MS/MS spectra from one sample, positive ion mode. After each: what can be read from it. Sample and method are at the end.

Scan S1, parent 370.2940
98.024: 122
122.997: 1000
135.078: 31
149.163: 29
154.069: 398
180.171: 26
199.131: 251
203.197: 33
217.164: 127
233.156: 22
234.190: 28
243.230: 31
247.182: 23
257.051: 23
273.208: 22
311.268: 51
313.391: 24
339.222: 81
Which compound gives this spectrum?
Tentative composition C21H40NO4+. This scan alone may not settle the call. Much of the strong signal is not assigned to this ion. tR 8.0 min.

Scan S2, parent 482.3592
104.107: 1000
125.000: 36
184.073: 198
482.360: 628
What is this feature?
Likely the lipid LPC O-16:0 (C24H52NO6P, [M+H]+). (p = 0.84). tR 8.2 min.
Peak formulas, by exact mass: 104.107 C5H14NO+; 184.073 C5H15NO4P+; 482.360 precursor

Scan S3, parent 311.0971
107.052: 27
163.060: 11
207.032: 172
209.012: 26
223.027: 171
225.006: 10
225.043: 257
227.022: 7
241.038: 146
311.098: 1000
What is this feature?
Likely siloxane background ion. (p = 0.95). tR 8.2 min.

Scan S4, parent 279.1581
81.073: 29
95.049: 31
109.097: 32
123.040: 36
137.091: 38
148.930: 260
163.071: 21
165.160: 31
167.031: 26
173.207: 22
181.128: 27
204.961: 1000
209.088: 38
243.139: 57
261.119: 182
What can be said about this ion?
The ion is C16H23O4+. This scan alone may not settle the call. Much of the strong signal is not assigned to this ion. tR 8.3 min.

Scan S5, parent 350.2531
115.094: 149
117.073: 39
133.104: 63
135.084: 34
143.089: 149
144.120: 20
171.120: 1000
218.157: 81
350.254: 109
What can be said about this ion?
Candidate ion formulas, none certain: C18H40NOS2+ (score 0.12, explains 81%). tR 8.4 min.

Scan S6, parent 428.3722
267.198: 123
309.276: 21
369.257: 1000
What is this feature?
Tentative composition C25H50NO4+. Much of the strong signal is not assigned to this ion. tR 8.6 min.

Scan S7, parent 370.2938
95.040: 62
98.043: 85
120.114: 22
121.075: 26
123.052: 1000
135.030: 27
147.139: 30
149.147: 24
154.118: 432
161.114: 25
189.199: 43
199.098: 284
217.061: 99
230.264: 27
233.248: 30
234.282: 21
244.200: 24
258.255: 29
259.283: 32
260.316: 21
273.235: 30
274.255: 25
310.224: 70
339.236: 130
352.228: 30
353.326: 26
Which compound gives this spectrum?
Tentative composition C21H40NO4+. (p = 0.80). tR 8.8 min.

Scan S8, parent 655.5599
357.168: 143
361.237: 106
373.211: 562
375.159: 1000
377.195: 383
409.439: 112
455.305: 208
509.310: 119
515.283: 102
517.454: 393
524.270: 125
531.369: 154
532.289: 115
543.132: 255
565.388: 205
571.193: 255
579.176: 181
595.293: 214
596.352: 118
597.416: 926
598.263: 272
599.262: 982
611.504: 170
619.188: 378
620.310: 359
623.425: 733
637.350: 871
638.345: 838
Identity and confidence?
Tentative composition C38H75N2O6+. This scan alone may not settle the call. tR 8.8 min.

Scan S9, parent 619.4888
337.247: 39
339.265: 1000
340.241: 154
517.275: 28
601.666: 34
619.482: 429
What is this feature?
Tentative composition C36H68NaO6+. This scan alone may not settle the call. (p = 0.70). tR 8.9 min.

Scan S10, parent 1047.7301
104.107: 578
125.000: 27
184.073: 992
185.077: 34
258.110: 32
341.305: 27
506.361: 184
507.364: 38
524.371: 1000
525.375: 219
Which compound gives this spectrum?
The ion is C52H109N2O14P2+. (p = 0.99). tR 9.0 min.
Peak formulas, by exact mass: 104.107 C5H14NO+; 184.073 C5H15NO4P+

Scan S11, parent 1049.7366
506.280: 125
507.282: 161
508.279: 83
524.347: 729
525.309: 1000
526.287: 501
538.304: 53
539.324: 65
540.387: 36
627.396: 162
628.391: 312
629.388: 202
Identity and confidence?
The ion is C52H109N2O14P2+. The selected precursor is its M+2 isotope peak. tR 9.0 min.

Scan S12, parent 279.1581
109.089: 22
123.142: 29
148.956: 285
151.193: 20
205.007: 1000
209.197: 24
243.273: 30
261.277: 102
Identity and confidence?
The ion is C16H23O4+. This scan alone may not settle the call. Much of the strong signal is not assigned to this ion. tR 9.1 min.

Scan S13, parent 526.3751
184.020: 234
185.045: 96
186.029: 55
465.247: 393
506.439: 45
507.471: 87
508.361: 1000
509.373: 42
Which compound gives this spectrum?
The ion is C26H55NO7P+. The selected precursor is its M+2 isotope peak. tR 9.2 min.

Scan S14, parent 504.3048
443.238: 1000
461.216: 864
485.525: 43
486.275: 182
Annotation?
The ion is C23H48NNaO7P+. This scan alone may not settle the call. tR 9.3 min.

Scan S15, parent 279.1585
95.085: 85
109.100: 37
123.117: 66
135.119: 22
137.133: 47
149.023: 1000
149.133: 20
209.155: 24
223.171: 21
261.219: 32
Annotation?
Likely formula C16H22O4 ([M+H]+, ion C16H23O4+). (p = 0.97). tR 9.6 min.
Peak formulas, by exact mass: 95.085 C7H11+; 123.117 C9H15+; 137.133 C10H17+; 149.023 C8H5O3+
Chance of each structure for C16H22O4 [M+H]+: Dibutyl phthalate, CCCCOC(=O)c1ccccc1C(=O)OCCCC, p=30%; Diisobutyl phthalate, CC(C)COC(=O)c1ccccc1C(=O)OCC(C)C, p=10%; MEHP, CCCCC(CC)COC(=O)c1ccccc1C(=O)O, p=4%; something else, p=56%

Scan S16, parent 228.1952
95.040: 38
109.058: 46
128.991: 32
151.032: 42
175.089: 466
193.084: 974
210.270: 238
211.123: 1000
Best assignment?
Tentative composition C13H26NO2+. This scan alone may not settle the call. Much of the strong signal is not assigned to this ion. tR 9.6 min.

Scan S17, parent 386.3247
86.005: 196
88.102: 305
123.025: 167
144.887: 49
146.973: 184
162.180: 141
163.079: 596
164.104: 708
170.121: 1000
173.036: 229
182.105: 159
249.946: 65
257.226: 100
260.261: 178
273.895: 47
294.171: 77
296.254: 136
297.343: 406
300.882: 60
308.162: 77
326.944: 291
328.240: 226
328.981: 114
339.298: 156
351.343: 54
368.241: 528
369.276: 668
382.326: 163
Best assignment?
Tentative composition C22H44NO4+. Much of the strong signal is not assigned to this ion. tR 9.8 min.

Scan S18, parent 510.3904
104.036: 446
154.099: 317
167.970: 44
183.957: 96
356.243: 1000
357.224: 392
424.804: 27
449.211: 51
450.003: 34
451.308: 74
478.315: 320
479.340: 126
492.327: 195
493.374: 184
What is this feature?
The ion is C26H57NO6P+. This scan alone may not settle the call. tR 9.9 min.

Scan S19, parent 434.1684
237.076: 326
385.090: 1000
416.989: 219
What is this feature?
Tentative composition C22H26F2N3O2S+. This scan alone may not settle the call. Much of the strong signal is not assigned to this ion. tR 9.9 min.

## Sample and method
Instrument: LTQ Velos ETD
Method: LC-MS/MS lipidomics positive mode
Run type: pooled QC
Project: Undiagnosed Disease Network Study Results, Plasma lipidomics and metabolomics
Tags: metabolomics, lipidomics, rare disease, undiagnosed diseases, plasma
